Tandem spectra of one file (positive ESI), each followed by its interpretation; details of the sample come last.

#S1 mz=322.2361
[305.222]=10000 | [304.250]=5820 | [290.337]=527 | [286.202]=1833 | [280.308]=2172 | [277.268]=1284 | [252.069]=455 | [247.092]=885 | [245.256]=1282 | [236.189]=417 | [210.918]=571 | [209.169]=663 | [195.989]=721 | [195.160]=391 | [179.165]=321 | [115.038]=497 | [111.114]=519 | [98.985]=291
Tentative composition C19H32NO3+. A better scan would help confirm this. Some main peaks are unassigned, so the spectrum may be mixed. Observed at 11.1 min.

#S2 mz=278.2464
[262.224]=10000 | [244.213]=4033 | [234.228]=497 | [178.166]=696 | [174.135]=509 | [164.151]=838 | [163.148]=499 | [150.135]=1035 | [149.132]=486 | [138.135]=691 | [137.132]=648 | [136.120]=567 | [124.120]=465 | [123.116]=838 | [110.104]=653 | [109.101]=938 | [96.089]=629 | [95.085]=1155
The ion is C18H32NO+. A better scan would help confirm this. Some main peaks are unassigned, so the spectrum may be mixed. Observed at 11.2 min.

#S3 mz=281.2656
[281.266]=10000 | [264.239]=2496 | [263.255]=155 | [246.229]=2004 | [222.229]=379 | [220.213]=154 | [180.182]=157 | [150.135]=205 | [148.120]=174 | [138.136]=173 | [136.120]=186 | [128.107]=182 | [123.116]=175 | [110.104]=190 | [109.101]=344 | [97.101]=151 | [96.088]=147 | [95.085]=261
The ion is C18H34NO+. What was isolated is the M+1 isotope of that ion. Observed at 11.3 min.

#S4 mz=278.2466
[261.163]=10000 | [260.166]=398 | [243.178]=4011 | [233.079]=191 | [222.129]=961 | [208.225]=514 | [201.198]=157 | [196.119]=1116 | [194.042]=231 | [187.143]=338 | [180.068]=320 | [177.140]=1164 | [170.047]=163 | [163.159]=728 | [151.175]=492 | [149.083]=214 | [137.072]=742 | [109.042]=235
The ion is C18H32NO+. A better scan would help confirm this. Some main peaks are unassigned, so the spectrum may be mixed. Observed at 11.4 min.

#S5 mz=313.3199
[295.272]=219 | [253.216]=127 | [201.234]=383 | [183.131]=211 | [172.138]=9445 | [156.125]=168 | [142.904]=151 | [142.123]=10000 = C8H16NO+ (loss of C11H25N) | [130.175]=557
C19H41N2O+; most likely C19H40N2O as [M+H]+. No structure assigned. Class: Carboxylic acids and derivatives. A better scan would help confirm this. Observed at 11.4 min.

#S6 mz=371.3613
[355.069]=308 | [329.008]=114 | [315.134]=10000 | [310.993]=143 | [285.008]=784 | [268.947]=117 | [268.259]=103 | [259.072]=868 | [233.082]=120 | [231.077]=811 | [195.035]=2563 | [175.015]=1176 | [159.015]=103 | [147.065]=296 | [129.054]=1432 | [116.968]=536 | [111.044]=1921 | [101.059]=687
By mass alone: 129.054 C6H9O3+, 111.044 C6H7O2+, 101.059 C5H9O2+. No formula scored well. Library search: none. Observed at 11.5 min.

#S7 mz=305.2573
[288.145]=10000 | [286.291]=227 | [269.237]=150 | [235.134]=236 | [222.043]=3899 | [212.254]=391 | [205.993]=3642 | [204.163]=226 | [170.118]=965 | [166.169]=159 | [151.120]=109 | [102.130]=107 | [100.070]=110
The ion is C19H33N2O+. A better scan would help confirm this. Observed at 11.6 min.

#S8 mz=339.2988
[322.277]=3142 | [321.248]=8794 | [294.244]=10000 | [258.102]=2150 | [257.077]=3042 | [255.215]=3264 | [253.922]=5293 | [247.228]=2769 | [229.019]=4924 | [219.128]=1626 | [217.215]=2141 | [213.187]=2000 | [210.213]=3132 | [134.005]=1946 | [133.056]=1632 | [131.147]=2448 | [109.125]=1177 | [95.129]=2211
Tentative composition C20H39N2O2+. Some main peaks are unassigned, so the spectrum may be mixed. Observed at 11.7 min.

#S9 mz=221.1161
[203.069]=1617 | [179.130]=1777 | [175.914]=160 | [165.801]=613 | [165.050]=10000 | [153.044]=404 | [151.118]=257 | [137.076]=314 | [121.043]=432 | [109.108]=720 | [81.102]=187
The ion is C13H17O3+. A better scan would help confirm this. Some main peaks are unassigned, so the spectrum may be mixed. Observed at 11.7 min.

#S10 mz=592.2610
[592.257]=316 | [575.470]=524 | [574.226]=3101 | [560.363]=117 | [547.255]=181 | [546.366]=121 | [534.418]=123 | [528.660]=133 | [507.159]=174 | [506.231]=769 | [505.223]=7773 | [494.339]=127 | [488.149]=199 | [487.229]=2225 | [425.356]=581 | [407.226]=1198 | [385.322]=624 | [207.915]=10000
The ion is C28H44NNaO9P+. A better scan would help confirm this. Observed at 11.8 min.

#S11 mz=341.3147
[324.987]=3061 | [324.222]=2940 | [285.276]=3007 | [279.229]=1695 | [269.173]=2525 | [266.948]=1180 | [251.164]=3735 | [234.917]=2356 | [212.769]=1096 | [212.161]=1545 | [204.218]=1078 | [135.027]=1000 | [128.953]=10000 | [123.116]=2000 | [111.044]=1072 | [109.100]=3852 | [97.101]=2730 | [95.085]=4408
By mass alone: 123.116 C9H15+, 111.044 C6H7O2+, 109.100 C8H13+, 97.101 C7H13+, 95.085 C7H11+. No formula scored well. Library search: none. Observed at 12.1 min.

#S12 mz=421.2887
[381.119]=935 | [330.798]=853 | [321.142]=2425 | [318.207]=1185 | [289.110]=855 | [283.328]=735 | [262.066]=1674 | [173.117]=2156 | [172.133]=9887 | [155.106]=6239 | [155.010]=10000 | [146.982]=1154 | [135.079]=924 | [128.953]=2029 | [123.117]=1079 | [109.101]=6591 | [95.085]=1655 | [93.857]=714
By mass alone: 173.117 C9H17O3+, 172.133 C9H18NO2+, 123.117 C9H15+, 109.101 C8H13+, 95.085 C7H11+. No formula scored well. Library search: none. Observed at 12.2 min.

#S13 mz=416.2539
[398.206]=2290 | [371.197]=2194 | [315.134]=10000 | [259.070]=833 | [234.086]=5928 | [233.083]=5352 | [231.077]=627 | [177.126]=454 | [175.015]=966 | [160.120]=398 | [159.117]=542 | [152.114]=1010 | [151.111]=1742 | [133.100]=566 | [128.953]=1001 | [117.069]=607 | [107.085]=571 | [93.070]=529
Mass differences fit C2H7N to 371.197. By mass alone: 159.117 C12H15+, 151.111 C10H15O+, 133.100 C10H13+, 117.069 C9H9+, 107.085 C8H11+, 93.070 C7H9+. No formula scored well. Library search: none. Observed at 12.3 min.

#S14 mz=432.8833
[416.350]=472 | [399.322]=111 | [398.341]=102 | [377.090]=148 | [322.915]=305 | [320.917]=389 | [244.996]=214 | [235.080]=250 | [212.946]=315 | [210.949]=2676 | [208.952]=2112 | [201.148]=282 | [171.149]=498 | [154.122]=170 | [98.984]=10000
Reads as inorganic or metal-containing ion. Observed at 12.3 min.

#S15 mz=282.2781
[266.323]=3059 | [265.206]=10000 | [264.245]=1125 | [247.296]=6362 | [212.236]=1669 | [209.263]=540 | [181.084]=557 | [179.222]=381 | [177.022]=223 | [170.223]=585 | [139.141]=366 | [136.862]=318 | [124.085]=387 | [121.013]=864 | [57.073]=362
Tentative composition C18H36NO+. Some main peaks are unassigned, so the spectrum may be mixed. Observed at 12.4 min.

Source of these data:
Species: Mus musculus
Acquired on: LTQ Orbitrap Velos
Study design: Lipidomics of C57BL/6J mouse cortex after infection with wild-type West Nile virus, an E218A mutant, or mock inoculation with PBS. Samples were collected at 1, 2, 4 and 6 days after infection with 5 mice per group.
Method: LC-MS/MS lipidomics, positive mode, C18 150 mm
Extract: MPLEx chloroform/methanol, lipid phase
Material: brain cortex
Time: 2 days
Strain: C57BL/6J
Treatment: West Nile virus E218A mutant
Title: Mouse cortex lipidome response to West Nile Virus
